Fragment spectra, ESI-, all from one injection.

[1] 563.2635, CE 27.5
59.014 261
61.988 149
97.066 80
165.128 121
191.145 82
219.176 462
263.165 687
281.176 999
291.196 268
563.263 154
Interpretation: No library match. No confident formula. Low-mass fragments fit 97.066 C6H9O-, 59.014 C2H3O2-.

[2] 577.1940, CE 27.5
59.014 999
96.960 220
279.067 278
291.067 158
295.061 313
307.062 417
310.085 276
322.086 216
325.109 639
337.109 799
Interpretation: Likely formula C26H30O11 ([M+CH3COO]-, ion C28H33O13-). (p = 0.87).
Candidates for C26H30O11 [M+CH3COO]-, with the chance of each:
  COc1cc(C2Oc3c(OC)cc(C=CC=O)cc3C2COC2OC(CO)C(O)C(O)C2O)ccc1O (0.11)
  none of these (0.89)

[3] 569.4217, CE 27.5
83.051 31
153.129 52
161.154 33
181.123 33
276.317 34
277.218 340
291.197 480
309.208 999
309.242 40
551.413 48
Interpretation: Best ion formula, uncertain: C36H57O5-. (p = 0.78).

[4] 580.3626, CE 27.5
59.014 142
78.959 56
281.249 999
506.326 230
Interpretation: A weak lead: LPC 18:1, C26H52NO7P, [M+CH3COO]-. (p = 0.58).

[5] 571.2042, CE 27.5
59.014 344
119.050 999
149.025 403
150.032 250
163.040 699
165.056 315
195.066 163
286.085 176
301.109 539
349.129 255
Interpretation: Best ion formula, uncertain: C26H35O14-. (p = 0.73).

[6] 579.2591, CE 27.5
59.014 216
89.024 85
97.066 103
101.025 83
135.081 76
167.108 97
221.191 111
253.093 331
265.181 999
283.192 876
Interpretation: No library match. Formula candidates: C33H39O9-, score 0.73. The first would be C33H40O9 as [M-H]-. Low-mass fragments fit 97.066 C6H9O-, 89.024 C3H5O3-, 59.014 C2H3O2-.

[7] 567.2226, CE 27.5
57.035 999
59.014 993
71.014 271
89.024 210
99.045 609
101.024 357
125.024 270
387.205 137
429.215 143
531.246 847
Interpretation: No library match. No confident formula. Losses from the precursor: HCl to 531.246. Low-mass fragments fit 99.045 C5H7O2-, 59.014 C2H3O2-, 57.035 C3H5O-.

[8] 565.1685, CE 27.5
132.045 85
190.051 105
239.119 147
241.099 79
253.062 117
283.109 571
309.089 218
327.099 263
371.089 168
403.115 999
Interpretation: Best ion formula, uncertain: C25H29N2O13-. (p = 0.59).

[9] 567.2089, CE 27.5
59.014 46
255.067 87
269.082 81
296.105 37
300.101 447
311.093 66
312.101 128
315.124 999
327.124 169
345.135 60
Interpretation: [M+CH3COO]- of C25H32O11; a weak lead is Massonianoside D, COc1cc(C2Oc3c(O)cc(CCCO)cc3C2CO)ccc1OC1OC(CO)C(O)C(O)C1O or something close to it. (p = 0.51).
Candidates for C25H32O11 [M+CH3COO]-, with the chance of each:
  Massonianoside D, COc1cc(C2Oc3c(O)cc(CCCO)cc3C2CO)ccc1OC1OC(CO)C(O)C(O)C1O (0.15)
  Clemastanin A, COc1cc(C2Oc3c(OC4OC(CO)C(O)C(O)C4O)cc(CCCO)cc3C2CO)ccc1O (0.06)
  COc1cc(C2Oc3cc(CCCO)c(OC4OC(CO)C(O)C(O)C4O)cc3C2CO)ccc1O (0.04)
  none of these (0.75)

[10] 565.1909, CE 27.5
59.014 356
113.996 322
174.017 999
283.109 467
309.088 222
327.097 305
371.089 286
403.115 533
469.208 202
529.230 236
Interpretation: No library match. No confident formula. Low-mass fragments fit 59.014 C2H3O2-.

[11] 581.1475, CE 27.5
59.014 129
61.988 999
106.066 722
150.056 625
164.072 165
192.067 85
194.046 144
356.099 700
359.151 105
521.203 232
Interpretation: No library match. Formula candidates: C21H29N2O17-, score 0.48. Low-mass fragments fit 106.066 C7H8N-, 59.014 C2H3O2-.

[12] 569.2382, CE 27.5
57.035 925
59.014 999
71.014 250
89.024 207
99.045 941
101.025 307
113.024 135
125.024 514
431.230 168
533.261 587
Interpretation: Best ion formula, uncertain: C31H37O10-. (p = 0.58).

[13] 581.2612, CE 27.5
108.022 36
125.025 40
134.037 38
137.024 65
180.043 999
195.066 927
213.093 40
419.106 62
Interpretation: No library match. Formula candidates: C30H37N4O8-, score 0.11.

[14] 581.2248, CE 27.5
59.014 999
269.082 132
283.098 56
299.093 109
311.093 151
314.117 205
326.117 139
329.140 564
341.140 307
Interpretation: Best ion formula, uncertain: C28H37O13-. (p = 0.83).

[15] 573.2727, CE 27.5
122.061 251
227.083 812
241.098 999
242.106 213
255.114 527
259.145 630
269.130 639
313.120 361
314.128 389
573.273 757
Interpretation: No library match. No confident formula. Low-mass fragments fit 122.061 C7H8NO-.

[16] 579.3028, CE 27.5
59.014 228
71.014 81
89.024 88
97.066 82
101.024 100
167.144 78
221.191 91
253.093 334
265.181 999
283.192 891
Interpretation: Best ion formula, uncertain: C27H47O13-. (p = 0.53).

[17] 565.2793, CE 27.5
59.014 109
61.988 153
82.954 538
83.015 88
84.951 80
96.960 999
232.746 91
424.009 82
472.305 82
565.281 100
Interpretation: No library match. No confident formula. Low-mass fragments fit 59.014 C2H3O2-.

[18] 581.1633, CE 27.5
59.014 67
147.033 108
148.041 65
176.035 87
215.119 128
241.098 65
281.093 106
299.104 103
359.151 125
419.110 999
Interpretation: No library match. Formula candidates: C25H29N2O14-, score 0.18. Losses from the precursor: C6H10O5 to 419.110. Low-mass fragments fit 59.014 C2H3O2-.

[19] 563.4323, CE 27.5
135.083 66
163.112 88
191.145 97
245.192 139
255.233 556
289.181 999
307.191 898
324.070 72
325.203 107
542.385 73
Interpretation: Best ion formula, uncertain: C34H59O6-. (p = 0.88).

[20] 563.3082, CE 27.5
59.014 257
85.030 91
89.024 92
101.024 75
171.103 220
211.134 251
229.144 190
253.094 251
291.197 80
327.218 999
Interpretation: A weak lead: MGMG 18:2;O3, C27H48O12, [M-H]-. (p = 0.53).

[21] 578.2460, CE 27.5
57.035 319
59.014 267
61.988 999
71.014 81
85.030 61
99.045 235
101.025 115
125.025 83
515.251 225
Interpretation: Best ion formula, uncertain: C25H40NO14-. (p = 0.85).

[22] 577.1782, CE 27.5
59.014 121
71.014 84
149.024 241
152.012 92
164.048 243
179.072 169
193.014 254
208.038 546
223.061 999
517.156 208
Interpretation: Likely formula C22H30O14 ([M+CH3COO]-, ion C24H33O16-). (p = 0.84).
Candidates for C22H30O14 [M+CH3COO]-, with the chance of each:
  COc1cc(C=CC(=O)O)cc(OC)c1OC1OC(CO)C(O)C(O)C1OC1OCC(O)(CO)C1O (in silico) (0.08)
  COc1cc(C=CC(=O)O)cc(OC)c1OC1OCC(O)C(O)C1OC1OC(CO)C(O)C(O)C1O (in silico) (0.07)
  none of these (0.85)

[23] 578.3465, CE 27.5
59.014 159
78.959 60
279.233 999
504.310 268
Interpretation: A weak lead: LPC 18:2, C26H50NO7P, [M+CH3COO]-. (p = 0.50).

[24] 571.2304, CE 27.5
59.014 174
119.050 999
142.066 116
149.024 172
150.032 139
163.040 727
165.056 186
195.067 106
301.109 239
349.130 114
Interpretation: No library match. Formula candidates: C29H35N2O10-, score 0.14. Low-mass fragments fit 142.066 C10H8N-, 59.014 C2H3O2-.

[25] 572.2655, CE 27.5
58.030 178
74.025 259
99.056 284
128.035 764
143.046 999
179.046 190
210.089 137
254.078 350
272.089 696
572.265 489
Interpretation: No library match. Formula candidates: C26H42N3O9S-, score 0.31. Low-mass fragments fit 143.046 C5H7N2O3-, 128.035 C5H6NO3-, 99.056 C4H7N2O-.

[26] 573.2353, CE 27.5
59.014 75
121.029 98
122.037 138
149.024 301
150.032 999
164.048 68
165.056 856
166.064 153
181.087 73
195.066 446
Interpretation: Tentatively COc1cc(C(O)C(CO)Oc2ccc(C(O)C(CO)Oc3ccc(CCCO)cc3OC)cc2OC)ccc1O (C30H38O11, [M-H]-). (p = 0.70).
Candidates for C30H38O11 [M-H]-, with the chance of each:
  COc1cc(C(O)C(CO)Oc2ccc(C(O)C(CO)Oc3ccc(CCCO)cc3OC)cc2OC)ccc1O (0.70)
  none of these (0.30)

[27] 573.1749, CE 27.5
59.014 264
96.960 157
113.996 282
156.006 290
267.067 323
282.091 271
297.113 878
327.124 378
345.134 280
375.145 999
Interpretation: Likely formula C26H34O12 ([M+Cl]-, ion C26H34ClO12-). (p = 0.83).
Candidates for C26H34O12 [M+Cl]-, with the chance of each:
  COc1cc(C(O)C2COC(c3ccc(OC4OC(CO)C(O)C(O)C4O)c(OC)c3)C2CO)ccc1O (0.38)
  none of these (0.62)

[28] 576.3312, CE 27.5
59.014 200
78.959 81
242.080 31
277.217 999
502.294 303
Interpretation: Likely formula C26H48NO7P ([M+CH3COO]-, ion C28H51NO9P-). (p = 0.85).

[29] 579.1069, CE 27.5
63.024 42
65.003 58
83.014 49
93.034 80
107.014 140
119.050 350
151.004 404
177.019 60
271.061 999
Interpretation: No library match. Formula candidates: C29H24O11P-, score 0.30; C18H27O21-, score 0.23. Low-mass fragments fit 93.034 C6H5O-.

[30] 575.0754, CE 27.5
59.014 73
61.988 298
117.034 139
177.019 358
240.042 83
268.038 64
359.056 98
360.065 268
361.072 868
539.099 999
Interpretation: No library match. No confident formula. Losses from the precursor: HCl to 539.099. Low-mass fragments fit 59.014 C2H3O2-.

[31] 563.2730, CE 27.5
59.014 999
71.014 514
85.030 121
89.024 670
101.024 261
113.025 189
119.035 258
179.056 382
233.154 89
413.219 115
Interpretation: Best ion formula, uncertain: C26H43O13-. (p = 0.81).

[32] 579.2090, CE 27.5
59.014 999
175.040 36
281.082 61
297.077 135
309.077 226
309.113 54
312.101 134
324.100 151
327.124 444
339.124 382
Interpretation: [M+CH3COO]- of C26H32O11; probably Dehydrodiconiferyl alcohol 4-O-beta-D-glucopyranoside, COc1cc(C2Oc3c(OC)cc(C=CCO)cc3C2CO)ccc1OC1OC(CO)C(O)C(O)C1O or a near isomer. (p = 0.81).
Candidates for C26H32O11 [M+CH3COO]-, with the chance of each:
  Dehydrodiconiferyl alcohol 4-O-beta-D-glucopyranoside, COc1cc(C2Oc3c(OC)cc(C=CCO)cc3C2CO)ccc1OC1OC(CO)C(O)C(O)C1O (0.36)
  COc1cc(C2Oc3c(OC)cc(C=CCO)cc3C2COC2OC(CO)C(O)C(O)C2O)ccc1O (0.10)
  COc1cc(C2Oc3c(OC)cc(C=CCOC4OC(CO)C(O)C(O)C4O)cc3C2CO)ccc1O (0.10)
  COc1cc(C2Oc3c(OC)cc(C4(O)CC4)cc3C2CO)ccc1OC1OC(CO)C(O)C(O)C1O (0.04)
  none of these (0.40)

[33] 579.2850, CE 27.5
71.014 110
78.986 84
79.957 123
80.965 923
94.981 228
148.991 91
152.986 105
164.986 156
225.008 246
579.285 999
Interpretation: Probably SQMG 18:2, C27H48O11S, as [M-H]-. (p = 0.85).

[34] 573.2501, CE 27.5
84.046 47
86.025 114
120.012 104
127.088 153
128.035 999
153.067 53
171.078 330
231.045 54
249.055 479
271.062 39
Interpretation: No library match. Formula candidates: C26H41N2O10S-, score 0.10. Low-mass fragments fit 171.078 C7H11N2O3-, 128.035 C5H6NO3-, 127.088 C6H11N2O-.

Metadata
Source given for the study: Cycas revoluta
Acquired on: Q Exactive
Title: Reference metabolome of Cycas revoluta, several tissues, redundant spectra removed
